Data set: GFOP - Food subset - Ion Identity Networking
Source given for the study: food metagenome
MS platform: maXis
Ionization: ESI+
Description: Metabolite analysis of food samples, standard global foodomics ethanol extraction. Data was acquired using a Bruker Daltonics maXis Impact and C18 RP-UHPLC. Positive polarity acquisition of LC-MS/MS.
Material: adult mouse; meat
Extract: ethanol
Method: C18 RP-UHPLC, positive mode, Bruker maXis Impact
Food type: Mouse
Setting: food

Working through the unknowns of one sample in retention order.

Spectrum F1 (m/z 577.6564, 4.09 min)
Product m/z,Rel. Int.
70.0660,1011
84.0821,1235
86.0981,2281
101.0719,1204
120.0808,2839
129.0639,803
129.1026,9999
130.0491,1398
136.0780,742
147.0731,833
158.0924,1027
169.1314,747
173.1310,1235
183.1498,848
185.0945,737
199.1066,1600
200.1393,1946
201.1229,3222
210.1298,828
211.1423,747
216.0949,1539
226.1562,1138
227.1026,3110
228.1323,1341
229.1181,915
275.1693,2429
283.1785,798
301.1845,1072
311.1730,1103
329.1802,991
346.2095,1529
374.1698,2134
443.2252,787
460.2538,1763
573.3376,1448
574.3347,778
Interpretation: Low-mass fragments fit 158.0924 C6H12N3O2+, 129.1026 C6H13N2O+, 120.0808 C8H10N+. Possible markers: 120.0808 (phenylalanine immonium). No formula scored well. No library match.

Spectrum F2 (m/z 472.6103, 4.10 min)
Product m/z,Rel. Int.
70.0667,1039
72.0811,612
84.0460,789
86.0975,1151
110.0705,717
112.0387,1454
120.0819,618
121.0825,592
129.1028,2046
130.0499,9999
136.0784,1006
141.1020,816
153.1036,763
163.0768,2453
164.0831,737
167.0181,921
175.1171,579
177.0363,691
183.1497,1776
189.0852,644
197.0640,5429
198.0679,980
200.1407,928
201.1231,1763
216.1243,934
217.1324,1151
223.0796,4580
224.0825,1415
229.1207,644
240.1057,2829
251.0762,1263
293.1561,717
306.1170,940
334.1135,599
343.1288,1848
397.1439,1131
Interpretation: Low-mass fragments fit 141.1020 C7H13N2O+, 130.0499 C5H8NO3+, 129.1028 C6H13N2O+, 72.0811 C4H10N+. No formula scored well. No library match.

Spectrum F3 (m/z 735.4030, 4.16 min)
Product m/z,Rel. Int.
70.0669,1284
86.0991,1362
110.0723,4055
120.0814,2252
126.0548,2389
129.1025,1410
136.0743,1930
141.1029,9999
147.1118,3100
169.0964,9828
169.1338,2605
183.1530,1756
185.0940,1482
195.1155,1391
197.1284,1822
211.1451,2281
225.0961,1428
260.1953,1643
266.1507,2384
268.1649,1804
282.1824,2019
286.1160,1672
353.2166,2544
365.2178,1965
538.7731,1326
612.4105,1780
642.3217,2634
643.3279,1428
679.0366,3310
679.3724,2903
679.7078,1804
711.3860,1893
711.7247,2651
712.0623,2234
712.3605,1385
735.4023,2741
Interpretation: Low-mass fragments fit 169.1338 C9H17N2O+, 141.1029 C7H13N2O+, 129.1025 C6H13N2O+, 126.0548 C6H8NO2+, 120.0814 C8H10N+. Possible markers: 120.0814 (phenylalanine immonium). No formula scored well. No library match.

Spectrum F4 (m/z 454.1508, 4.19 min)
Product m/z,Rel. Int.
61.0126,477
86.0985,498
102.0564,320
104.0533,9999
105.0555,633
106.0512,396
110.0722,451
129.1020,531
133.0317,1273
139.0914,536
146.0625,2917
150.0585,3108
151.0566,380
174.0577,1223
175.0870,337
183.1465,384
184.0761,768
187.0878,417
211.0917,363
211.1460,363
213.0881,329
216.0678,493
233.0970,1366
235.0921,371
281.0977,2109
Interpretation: C17H32N3O5S3+; most likely C17H31N3O5S3 as [M+H]+. No structure assigned.
Chance of each structure for C17H31N3O5S3 [M+H]+: CSCCC(NC(=O)C(CCSC)NC(=O)C(CCSC)NC(C)=O)C(=O)O: 0.44; not listed: 0.56
Peak formulas, by exact mass: 104.0533: C4H10NS+; 110.0722: C5H8N3+; 129.1020: C6H13N2O+; 133.0317: C5H9O2S+; 150.0585: C5H12NO2S+; 174.0577: C7H12NO2S+; 187.0878: C11H11N2O+

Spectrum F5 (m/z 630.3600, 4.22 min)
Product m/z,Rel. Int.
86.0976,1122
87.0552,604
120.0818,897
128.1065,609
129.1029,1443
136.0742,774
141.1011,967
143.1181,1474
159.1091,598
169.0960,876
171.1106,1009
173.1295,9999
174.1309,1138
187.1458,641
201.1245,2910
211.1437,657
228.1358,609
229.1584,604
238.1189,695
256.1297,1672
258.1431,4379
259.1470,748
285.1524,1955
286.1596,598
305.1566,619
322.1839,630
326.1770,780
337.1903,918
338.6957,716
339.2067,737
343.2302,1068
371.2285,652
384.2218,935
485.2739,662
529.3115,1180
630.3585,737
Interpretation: Low-mass fragments fit 143.1181 C7H15N2O+, 129.1029 C6H13N2O+, 87.0552 C3H7N2O+. No formula scored well. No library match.

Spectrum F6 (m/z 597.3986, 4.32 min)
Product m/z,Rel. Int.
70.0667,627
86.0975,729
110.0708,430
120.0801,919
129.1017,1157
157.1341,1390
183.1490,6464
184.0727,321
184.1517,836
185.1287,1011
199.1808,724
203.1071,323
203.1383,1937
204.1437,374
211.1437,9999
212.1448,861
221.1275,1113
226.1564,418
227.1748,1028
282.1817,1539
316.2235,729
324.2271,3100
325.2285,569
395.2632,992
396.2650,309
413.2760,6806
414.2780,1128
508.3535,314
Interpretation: Best ion formula, uncertain: C29H53N6O7+.
Peak formulas, by exact mass: 86.0975: C5H12N+; 110.0708: C5H8N3+; 120.0801: C8H10N+; 129.1017: C6H13N2O+; 157.1341: C8H17N2O+; 183.1490: C10H19N2O+; 185.1287: C9H17N2O2+; 199.1808: C11H23N2O+; 211.1437: C11H19N2O2+; 221.1275: C10H15N5O+•; 227.1748: C12H23N2O2+; 282.1817: C14H24N3O3+; 316.2235: C15H30N3O4+; 413.2760: C20H37N4O5+

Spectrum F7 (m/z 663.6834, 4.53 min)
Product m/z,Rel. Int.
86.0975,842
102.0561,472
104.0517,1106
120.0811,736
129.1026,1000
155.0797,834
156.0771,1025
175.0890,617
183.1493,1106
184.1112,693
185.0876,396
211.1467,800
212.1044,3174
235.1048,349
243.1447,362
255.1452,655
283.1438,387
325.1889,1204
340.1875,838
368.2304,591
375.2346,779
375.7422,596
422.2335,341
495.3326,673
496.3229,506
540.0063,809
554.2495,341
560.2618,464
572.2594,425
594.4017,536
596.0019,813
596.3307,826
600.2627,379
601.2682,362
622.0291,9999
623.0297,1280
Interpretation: Low-mass fragments fit 156.0771 C6H10N3O2+, 129.1026 C6H13N2O+, 120.0811 C8H10N+. No formula scored well. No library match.

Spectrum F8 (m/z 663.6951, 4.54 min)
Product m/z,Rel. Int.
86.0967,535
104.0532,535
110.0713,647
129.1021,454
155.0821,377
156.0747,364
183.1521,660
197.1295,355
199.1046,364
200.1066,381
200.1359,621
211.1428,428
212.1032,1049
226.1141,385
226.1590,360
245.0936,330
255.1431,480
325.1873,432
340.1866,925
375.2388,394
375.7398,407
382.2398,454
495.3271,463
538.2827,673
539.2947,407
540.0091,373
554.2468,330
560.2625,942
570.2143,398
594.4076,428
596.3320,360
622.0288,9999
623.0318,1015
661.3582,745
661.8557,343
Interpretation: Low-mass fragments fit 110.0713 C5H8N3+, 86.0967 C5H12N+. No formula scored well. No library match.
